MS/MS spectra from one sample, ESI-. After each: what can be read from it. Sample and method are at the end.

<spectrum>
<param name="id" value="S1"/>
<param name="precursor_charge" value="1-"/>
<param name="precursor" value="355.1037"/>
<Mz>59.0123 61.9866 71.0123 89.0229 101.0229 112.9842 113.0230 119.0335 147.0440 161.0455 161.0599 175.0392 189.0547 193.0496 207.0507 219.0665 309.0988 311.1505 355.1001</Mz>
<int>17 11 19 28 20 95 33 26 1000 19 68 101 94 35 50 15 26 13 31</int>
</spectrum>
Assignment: Ion formula C16H19O9-; adduct and structure open. Elutes at 64 s. Collision energy 21.5.

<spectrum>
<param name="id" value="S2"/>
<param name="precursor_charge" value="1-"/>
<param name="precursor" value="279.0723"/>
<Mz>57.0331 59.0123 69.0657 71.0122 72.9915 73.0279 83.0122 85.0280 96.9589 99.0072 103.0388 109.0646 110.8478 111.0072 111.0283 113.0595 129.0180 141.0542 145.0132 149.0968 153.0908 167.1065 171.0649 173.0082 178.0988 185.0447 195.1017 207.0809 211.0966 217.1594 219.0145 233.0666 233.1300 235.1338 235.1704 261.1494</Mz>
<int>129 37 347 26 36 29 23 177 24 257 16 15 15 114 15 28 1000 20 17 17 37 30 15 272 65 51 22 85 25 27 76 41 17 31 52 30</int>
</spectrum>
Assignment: Ion formula C10H15O9-; adduct and structure open. Elutes at 64 s. Collision energy 21.5.

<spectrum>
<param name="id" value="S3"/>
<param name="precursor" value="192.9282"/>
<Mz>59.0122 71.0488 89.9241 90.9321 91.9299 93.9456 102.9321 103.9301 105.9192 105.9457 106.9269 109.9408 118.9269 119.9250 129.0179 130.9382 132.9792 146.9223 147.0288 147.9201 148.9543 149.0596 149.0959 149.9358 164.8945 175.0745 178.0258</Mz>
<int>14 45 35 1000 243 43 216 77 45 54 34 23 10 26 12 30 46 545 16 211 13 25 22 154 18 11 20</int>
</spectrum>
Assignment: Reads as inorganic or metal-containing ion. Elutes at 64 s. Collision energy 21.5.

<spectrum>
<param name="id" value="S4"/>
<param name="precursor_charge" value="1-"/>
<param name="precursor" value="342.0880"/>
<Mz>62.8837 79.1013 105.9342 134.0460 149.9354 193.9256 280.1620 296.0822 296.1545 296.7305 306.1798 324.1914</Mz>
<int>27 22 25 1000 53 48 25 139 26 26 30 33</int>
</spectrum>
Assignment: Ion formula C12H16N5O5S-; adduct and structure open. This scan alone may not settle the call. Elutes at 64 s. Collision energy 21.5.
Peak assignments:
  134.0460 C4H8NO4-
  296.0822 C11H14N5O3S- (loss of CH2O2)

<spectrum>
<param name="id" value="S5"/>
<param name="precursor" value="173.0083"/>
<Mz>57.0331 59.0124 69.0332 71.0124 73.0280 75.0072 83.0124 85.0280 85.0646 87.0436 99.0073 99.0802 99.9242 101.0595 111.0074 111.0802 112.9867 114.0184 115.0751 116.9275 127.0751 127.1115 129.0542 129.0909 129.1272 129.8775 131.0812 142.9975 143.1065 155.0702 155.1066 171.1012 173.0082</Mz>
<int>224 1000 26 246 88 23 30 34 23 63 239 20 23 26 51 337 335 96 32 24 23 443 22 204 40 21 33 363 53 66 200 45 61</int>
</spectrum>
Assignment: Losses from the precursor: CH2O to 142.9975, C2H4O2 to 112.9867. The spectrum may be mixed. Elutes at 64 s. Collision energy 21.5.

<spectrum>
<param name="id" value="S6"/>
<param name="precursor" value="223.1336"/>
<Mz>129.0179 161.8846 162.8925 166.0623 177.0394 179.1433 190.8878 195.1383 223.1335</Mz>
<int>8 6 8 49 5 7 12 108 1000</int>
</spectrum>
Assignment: Best ion formula, uncertain: C13H19O3-. Another ion of the same compound would help confirm this. Elutes at 64 s. Collision energy 21.5.
Peak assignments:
  179.1433 C12H19O- (loss of CO2)
  195.1383 C12H19O2- (loss of CO)
  223.1335 precursor

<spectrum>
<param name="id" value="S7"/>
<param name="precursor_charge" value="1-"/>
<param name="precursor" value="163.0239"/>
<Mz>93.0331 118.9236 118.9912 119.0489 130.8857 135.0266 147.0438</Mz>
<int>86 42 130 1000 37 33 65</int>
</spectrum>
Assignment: Reads as inorganic or metal-containing ion. This scan alone may not settle the call. Elutes at 65 s. Collision energy 21.5.

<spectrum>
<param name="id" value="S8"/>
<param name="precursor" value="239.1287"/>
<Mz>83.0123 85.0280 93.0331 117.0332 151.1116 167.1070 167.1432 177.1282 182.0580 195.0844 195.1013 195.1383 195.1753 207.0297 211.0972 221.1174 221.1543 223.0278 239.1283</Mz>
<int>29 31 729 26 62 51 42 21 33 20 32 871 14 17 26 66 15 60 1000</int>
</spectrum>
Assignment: C13H19O4-; most likely C13H20O4 as [M-H]-. No structure assigned. This scan alone may not settle the call. The spectrum may be mixed. Elutes at 66 s. Collision energy 21.5.
Peak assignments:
  167.1070 C10H15O2- (loss of C3H4O2)
  167.1432 C11H19O- (loss of C2O3)
  195.1383 C12H19O2- (loss of CO2)
  221.1174 C13H17O3- (loss of H2O)
  239.1283 precursor

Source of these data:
Organism: Solanum lycopersicum
Acquired on: Thermo Q Exactive Plus Orbitrap
Strain: Moneymaker
Material: roots
Extract: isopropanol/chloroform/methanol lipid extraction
Treatment: hypoxia (48 h waterlogging)
Method: C30 reversed phase, negative mode
This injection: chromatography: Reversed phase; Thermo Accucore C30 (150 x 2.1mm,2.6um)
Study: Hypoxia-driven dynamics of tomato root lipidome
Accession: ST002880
